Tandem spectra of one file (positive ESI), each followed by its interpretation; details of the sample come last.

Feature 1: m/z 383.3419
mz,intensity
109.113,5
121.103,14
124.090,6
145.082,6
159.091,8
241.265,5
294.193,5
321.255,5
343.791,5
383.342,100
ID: By mass alone: 159.091 C10H11N2+. Possible markers: 159.091 (tryptophan immonium). Formula: undetermined. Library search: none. RT 12.2 min.

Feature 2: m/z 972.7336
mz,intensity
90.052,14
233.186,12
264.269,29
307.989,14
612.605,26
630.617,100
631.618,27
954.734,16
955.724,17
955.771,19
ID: Likely the lipid Hex2Cer 42:2;O2 (C54H101NO13, [M+H]+). RT 12.7 min.
Fragment ions: 264.269: C18H34N+; 307.989: C8H6NO12+; 630.617: C42H80NO2+

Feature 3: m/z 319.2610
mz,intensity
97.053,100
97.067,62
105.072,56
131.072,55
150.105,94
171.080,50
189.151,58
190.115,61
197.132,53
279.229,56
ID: Formula: undetermined. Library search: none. RT 11.2 min.

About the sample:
Study organism: Pseudomonas aeruginosa group
Acquired on: maXis
Setting: pH 8
Health: cystic fibrosis
Material: sputum culture in artificial CF medium
Data set: WinCF pH Experiments
Repository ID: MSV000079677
